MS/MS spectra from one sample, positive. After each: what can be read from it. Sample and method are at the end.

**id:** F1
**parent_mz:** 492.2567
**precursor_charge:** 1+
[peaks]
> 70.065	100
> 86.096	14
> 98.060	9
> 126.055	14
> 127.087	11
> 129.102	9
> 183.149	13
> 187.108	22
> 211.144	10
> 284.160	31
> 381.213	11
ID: Low-mass fragments fit 129.102 C6H13N2O+, 127.087 C6H11N2O+, 126.055 C6H8NO2+, 98.060 C5H8NO+, 86.096 C5H12N+, 70.065 C4H8N+. No formula scored well. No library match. It comes off at 127 s.

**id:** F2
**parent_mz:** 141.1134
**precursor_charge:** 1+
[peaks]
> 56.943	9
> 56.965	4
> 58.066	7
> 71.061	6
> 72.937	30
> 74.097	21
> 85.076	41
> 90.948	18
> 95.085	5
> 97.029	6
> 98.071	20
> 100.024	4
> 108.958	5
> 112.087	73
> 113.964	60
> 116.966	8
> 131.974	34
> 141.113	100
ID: Tentatively 1,3,5,7-tetrazatricyclo[5.1.1.13,5]decane, C1N2CN1CN1CN(C1)C2 or a related isomer (C6H12N4, [M+H]+). It comes off at 160 s.

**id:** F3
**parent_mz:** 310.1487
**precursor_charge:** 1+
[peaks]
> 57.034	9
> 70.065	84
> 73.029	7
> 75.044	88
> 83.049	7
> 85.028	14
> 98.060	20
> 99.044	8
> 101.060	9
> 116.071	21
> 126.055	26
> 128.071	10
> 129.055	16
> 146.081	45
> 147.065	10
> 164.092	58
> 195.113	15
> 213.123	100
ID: Tentative composition C12H24NO8+. (p = 0.77). It comes off at 23 s.
Assigned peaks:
  m/z 164.092 C6H14NO4+ (loss of C6H10O4)
  m/z 147.065 C6H11O4+ (loss of C6H13NO4)
  m/z 146.081 C6H12NO3+ (loss of C6H12O5)
  m/z 129.055 C6H9O3+ (loss of C6H15NO5)
  m/z 128.071 C6H10NO2+ (loss of C6H14O6)
  m/z 126.055 C6H8NO2+ (loss of C6H16O6)
  m/z 116.071 C5H10NO2+ (loss of C7H14O6)
  m/z 101.060 C5H9O2+
  m/z 99.044 C5H7O2+
  m/z 98.060 C5H8NO+
  m/z 85.028 C4H5O2+
  m/z 83.049 C5H7O+
  m/z 75.044 C3H7O2+
  m/z 73.029 C3H5O2+
  m/z 70.065 C4H8N+
  m/z 57.034 C3H5O+

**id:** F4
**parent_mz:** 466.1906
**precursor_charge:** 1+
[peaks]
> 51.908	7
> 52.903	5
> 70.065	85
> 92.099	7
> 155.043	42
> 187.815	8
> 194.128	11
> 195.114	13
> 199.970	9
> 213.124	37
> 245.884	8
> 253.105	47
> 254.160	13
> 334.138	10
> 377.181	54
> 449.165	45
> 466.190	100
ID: C18H29N5NaO8+; most likely C18H29N5O8 as [M+Na]+. No structure assigned. This ion alone may not settle the call. (p = 0.81). It comes off at 55 s.
Assigned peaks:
  m/z 466.190 C18H29N5NaO8+ (precursor)
  m/z 449.165 C18H26N4NaO8+ (loss of NH3)
  m/z 253.105 C11H18NaO5+
  m/z 213.124 C10H17N2O3+
  m/z 194.128 C10H16N3O+
  m/z 155.043 C4H8N2NaO3+
  m/z 70.065 C4H8N+

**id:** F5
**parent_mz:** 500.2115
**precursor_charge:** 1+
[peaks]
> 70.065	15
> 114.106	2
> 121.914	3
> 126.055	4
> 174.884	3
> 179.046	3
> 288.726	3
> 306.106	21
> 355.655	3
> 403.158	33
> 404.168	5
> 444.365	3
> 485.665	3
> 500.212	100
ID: C22H31N5NaO7+; most likely C22H31N5O7 as [M+Na]+. No structure assigned. (p = 0.74). It comes off at 58 s.
Structure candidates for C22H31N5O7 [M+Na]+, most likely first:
  O=C1CCC(C(=O)NCC(=O)N2CCCC2C(=O)N2CCCC2C(=O)N2CCCC2C(=O)O)N1 (in silico): 0.07
  O=C1CCC(C(=O)N2CCCC2C(=O)NCC(=O)N2CCCC2C(=O)N2CCCC2C(=O)O)N1 (in silico): 0.06
  something else: 0.87
Assigned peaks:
  m/z 500.212 C22H31N5NaO7+ (precursor)
  m/z 403.158 C17H24N4NaO6+ (loss of C5H7NO)
  m/z 306.106 C12H17N3NaO5+ (loss of C10H14N2O2)
  m/z 179.046 C11H8NaO+
  m/z 126.055 C6H8NO2+
  m/z 70.065 C4H8N+

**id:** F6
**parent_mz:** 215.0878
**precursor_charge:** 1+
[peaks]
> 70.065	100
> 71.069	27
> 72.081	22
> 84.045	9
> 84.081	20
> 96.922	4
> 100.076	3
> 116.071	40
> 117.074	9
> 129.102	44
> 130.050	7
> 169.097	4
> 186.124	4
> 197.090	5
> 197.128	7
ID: No formula scored well. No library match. It comes off at 16 s.

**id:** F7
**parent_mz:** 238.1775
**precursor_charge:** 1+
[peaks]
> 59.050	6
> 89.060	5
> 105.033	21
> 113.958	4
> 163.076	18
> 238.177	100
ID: Composition C12H25NNaO2+; not identified further. This ion alone may not settle the call. It comes off at 244 s.

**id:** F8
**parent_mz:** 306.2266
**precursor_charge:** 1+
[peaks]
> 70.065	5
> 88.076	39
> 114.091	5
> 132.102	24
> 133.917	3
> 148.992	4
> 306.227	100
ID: Tentative composition C15H32NO5+. This ion alone may not settle the call. (p = 0.51). It comes off at 177 s.
Assigned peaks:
  m/z 306.227 C15H32NO5+ (precursor)
  m/z 132.102 C6H14NO2+ (loss of C9H18O3)
  m/z 114.091 C6H12NO+ (loss of C9H20O4)
  m/z 88.076 C4H10NO+
  m/z 70.065 C4H8N+

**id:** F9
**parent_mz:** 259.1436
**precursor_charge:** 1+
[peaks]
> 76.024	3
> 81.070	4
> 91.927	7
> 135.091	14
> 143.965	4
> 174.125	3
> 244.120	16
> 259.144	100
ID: Tentative composition C15H19N2O2+. (p = 0.74). It comes off at 211 s.
Assigned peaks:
  m/z 259.144 C15H19N2O2+ (precursor)
  m/z 244.120 C14H16N2O2+•
  m/z 135.091 C8H11N2+ (loss of C7H8O2)
  m/z 81.070 C6H9+ (loss of C9H10N2O2)

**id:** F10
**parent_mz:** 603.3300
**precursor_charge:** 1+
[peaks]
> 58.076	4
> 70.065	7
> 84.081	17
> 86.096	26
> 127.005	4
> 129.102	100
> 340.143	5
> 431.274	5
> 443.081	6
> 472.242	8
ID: Low-mass fragments fit 129.102 C6H13N2O+, 86.096 C5H12N+, 84.081 C5H10N+, 70.065 C4H8N+. No formula scored well. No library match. It comes off at 108 s.

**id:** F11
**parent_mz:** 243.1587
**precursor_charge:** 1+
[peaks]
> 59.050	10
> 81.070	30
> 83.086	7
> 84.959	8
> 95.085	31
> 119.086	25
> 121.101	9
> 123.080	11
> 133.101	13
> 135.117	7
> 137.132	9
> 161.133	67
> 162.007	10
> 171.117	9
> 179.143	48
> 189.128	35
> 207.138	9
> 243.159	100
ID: C13H23O4+; most likely C13H22O4 as [M+H]+. No structure assigned. Likely class: Fatty Acyls. (p = 0.93). It comes off at 268 s.
Assigned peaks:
  m/z 243.159 C13H23O4+ (precursor)
  m/z 207.138 C13H19O2+ (loss of 2 H2O)
  m/z 189.128 C13H17O+ (loss of 3 H2O)
  m/z 179.143 C12H19O+ (loss of CH2O2 + H2O)
  m/z 171.117 C13H15+ (loss of H8O4)
  m/z 161.133 C12H17+ (loss of CH6O4)
  m/z 137.132 C10H17+ (loss of C3H6O4)
  m/z 135.117 C10H15+ (loss of C3H8O4)
  m/z 133.101 C10H13+ (loss of C3H10O4)
  m/z 123.080 C8H11O+ (loss of C5H12O3)
  m/z 121.101 C9H13+ (loss of C4H10O4)
  m/z 119.086 C9H11+ (loss of C4H12O4)
  m/z 95.085 C7H11+ (loss of C6H12O4)
  m/z 83.086 C6H11+ (loss of C7H12O4)
  m/z 81.070 C6H9+ (loss of C7H14O4)
  m/z 59.050 C3H7O+ (loss of C10H16O3)

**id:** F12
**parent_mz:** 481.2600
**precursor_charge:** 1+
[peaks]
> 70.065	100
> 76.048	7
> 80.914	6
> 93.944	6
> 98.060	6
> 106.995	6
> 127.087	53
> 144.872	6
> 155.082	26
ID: Low-mass fragments fit 155.082 C7H11N2O2+, 127.087 C6H11N2O+, 98.060 C5H8NO+, 70.065 C4H8N+. No formula scored well. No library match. It comes off at 53 s.

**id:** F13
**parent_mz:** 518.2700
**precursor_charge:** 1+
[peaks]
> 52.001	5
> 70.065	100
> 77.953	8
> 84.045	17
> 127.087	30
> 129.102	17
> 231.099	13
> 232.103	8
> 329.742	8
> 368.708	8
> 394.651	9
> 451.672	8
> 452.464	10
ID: Low-mass fragments fit 129.102 C6H13N2O+, 127.087 C6H11N2O+, 84.045 C4H6NO+, 70.065 C4H8N+. No formula scored well. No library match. It comes off at 64 s.

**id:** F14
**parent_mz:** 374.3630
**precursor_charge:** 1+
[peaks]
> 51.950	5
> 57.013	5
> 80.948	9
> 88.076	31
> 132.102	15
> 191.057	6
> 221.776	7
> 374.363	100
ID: Low-mass fragments fit 132.102 C6H14NO2+, 88.076 C4H10NO+. Ranked ion formulas (unconfirmed): C22H48NO3+, score 0.35. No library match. It comes off at 395 s.

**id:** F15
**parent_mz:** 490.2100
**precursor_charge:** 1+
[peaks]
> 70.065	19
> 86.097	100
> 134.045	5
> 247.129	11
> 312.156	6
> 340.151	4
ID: Low-mass fragments fit 86.097 C5H12N+, 70.065 C4H8N+. No formula scored well. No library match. It comes off at 82 s.

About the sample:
Organism or sample type: Homo sapiens
Instrument: Q Exactive
Study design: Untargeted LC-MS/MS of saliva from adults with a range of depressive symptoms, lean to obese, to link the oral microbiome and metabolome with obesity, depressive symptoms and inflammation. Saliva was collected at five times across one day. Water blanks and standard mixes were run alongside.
Time: 12:00 h
Material: saliva
Extract: 80% methanol
Title: SEED - Saliva Dataset
